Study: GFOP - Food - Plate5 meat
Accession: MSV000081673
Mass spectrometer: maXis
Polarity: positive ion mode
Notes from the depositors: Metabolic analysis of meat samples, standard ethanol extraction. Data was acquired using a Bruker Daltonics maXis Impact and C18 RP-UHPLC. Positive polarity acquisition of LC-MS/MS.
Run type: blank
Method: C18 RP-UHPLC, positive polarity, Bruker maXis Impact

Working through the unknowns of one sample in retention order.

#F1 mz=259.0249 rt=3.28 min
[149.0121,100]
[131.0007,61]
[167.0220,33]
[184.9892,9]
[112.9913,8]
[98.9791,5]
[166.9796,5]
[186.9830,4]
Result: Reads as metal adduct ion. Confidence 0.82.

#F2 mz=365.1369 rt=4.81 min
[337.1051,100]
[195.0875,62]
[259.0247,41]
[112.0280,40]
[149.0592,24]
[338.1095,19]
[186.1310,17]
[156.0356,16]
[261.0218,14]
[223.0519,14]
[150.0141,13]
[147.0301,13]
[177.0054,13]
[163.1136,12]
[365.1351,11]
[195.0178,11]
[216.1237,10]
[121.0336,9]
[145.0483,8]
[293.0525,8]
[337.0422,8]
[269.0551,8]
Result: Losses from the precursor: C2H4 to 337.1051.

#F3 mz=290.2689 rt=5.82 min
[242.2470,100] C15H32NO+ (CH4O2 lost)
[290.2690,52] C16H36NO3+ (precursor)
[243.2534,17]
[88.0759,16] C4H10NO+
[272.2615,8]
[118.0857,4] C5H12NO2+ (C11H24O lost)
Result: Ion C16H36NO3+, likely [M+H]+ of C16H35NO3; structure open. Confidence 0.81.
Ranked candidates for C16H35NO3 [M+H]+: N,N-bis(2-hydroxyethyl)dodecan-1-amine oxide, CCCCCCCCCCCC[N+]([O-])(CCO)CCO (0.46); none of these (0.54)

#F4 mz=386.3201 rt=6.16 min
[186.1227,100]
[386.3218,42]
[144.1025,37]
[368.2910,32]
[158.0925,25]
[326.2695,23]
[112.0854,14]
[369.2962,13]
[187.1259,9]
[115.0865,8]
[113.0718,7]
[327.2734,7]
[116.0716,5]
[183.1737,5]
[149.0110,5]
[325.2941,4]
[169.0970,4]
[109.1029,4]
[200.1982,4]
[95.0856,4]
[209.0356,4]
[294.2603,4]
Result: Likely Ethyl lauroyl arginate, CCCCCCCCCCCC(=O)NC(CCCN=C(N)N)C(=O)OCC or a close isomer (C20H40N4O3, [M+H]+). The selected precursor is its M+1 isotope peak. Confidence 0.70.

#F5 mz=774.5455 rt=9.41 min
[184.0730,100] C5H15NO4P+
[385.2744,25] C25H37O3+
[772.5221,15]
[729.4821,13] C43H70O7P+ (C2H7N lost)
[635.5379,12] C43H71O3+ (C2H6NO4P lost)
[637.5225,8] C42H69O4+ (C3H8NO3P lost)
[390.2755,7]
[185.0761,6]
[730.4849,6]
[386.2772,6]
[164.0055,5]
[591.5390,5]
[631.5045,4]
[771.5957,4]
[774.5474,4] C45H77NO7P+ (precursor)
[632.5109,4]
[97.1022,3]
[636.5421,3]
Result: Ion formula probably C45H77NO7P+. Class: Glycerophospholipids. Confidence 0.89.

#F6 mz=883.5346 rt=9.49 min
[623.5045,100]
[624.5068,41]
[305.9831,15]
[184.0728,12]
[283.0188,11] C8H12O9P+
[313.2734,10] C19H37O3+
[625.5064,8]
[306.9843,6]
[239.2348,4]
[603.5341,3]
Result: Ion C47H80O13P+, likely [M+H]+ of C47H79O13P; structure open. Class: Glycerophospholipids. Confidence 0.89.

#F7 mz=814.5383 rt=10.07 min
[677.5508,100] C43H74NaO4+ (C2H4NO4P lost)
[678.5547,35]
[184.0740,24]
[814.5375,17] C45H78NNaO8P+ (precursor)
[673.5173,15]
[629.5530,13] C41H73O4+ (C4H5NNaO4P lost)
[164.0080,11] C2H8NNaO4P+
[771.4941,10] C43H73NaO8P+ (C2H5N lost)
[630.5549,7]
[674.5190,6]
[354.2785,6]
[651.5314,5]
[120.9656,5]
[772.4914,5] C42H72NNaO8P+ (C3H6 lost)
[293.2843,4] C20H37O+
[627.5350,4]
[367.3239,4]
[679.5572,4]
[652.5392,4]
[385.2767,3]
Result: Ion formula probably C45H78NNaO8P+. Confidence 0.57.

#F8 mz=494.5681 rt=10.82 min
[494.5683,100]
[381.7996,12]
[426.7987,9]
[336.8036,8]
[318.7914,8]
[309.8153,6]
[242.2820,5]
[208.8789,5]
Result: Reads as inorganic or metal-containing ion. Confidence 0.80.
